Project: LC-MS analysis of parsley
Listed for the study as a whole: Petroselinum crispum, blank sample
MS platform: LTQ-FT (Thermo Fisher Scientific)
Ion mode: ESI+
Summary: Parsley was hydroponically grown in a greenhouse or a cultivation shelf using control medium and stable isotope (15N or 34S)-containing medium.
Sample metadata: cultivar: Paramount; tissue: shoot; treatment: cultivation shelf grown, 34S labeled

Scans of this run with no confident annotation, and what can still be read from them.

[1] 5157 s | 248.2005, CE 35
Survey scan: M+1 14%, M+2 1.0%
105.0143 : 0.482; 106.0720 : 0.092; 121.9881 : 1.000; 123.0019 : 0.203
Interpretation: Ion formula probably C16H26NO+. This scan alone may not settle the call. Some main peaks are unassigned, so the spectrum may be mixed.

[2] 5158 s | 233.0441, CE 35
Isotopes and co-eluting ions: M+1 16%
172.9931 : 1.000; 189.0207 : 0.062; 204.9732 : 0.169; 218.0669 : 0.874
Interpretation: Likely inorganic or metal-containing ion. This scan alone may not settle the call.

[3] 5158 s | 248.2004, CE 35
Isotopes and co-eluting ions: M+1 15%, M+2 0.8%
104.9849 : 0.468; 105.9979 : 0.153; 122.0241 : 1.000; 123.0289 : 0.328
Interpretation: Ion formula probably C16H26NO+. This scan alone may not settle the call. Some main peaks are unassigned, so the spectrum may be mixed.

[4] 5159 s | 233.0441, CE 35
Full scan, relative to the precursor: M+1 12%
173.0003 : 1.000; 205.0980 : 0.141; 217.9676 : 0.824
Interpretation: Likely inorganic or metal-containing ion. This scan alone may not settle the call.

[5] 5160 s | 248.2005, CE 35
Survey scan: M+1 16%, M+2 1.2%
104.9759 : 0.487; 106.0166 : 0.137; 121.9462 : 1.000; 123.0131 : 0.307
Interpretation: Ion formula probably C16H26NO+. This scan alone may not settle the call. Some main peaks are unassigned, so the spectrum may be mixed.

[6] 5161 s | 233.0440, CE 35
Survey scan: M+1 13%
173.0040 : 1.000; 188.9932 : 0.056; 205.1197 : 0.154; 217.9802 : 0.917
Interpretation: Likely inorganic or metal-containing ion. This scan alone may not settle the call.

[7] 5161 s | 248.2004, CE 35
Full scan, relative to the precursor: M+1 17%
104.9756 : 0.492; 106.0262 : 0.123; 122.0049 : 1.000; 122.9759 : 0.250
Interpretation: Ion formula probably C16H26NO+. This scan alone may not settle the call. Some main peaks are unassigned, so the spectrum may be mixed.

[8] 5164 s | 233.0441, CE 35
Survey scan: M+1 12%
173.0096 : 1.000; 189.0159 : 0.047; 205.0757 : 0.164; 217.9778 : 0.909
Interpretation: Likely inorganic or metal-containing ion. This scan alone may not settle the call.

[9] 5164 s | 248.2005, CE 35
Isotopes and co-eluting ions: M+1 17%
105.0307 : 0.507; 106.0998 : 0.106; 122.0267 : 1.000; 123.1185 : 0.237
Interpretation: Ion formula probably C16H26NO+. This scan alone may not settle the call. Some main peaks are unassigned, so the spectrum may be mixed.

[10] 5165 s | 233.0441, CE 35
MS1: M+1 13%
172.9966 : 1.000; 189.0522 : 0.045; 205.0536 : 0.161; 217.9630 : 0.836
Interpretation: Likely inorganic or metal-containing ion. This scan alone may not settle the call.

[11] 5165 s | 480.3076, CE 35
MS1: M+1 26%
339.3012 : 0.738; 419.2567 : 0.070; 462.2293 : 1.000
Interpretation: Ion formula C23H47NO7P+; adduct and structure open. This scan alone may not settle the call. Some main peaks are unassigned, so the spectrum may be mixed.

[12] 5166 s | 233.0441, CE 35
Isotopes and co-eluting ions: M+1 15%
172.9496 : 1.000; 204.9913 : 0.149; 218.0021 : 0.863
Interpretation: Likely inorganic or metal-containing ion. This scan alone may not settle the call.

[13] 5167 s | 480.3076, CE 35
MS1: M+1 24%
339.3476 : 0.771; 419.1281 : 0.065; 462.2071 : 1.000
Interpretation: Ion formula C23H47NO7P+; adduct and structure open. This scan alone may not settle the call. Some main peaks are unassigned, so the spectrum may be mixed.

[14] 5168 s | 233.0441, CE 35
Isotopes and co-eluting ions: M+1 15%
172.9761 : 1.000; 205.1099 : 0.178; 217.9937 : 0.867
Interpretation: Likely inorganic or metal-containing ion. This scan alone may not settle the call.

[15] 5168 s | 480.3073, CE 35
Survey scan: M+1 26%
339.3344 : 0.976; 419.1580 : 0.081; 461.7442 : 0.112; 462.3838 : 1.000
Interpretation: Ion formula C23H47NO7P+; adduct and structure open. This scan alone may not settle the call. Some main peaks are unassigned, so the spectrum may be mixed.
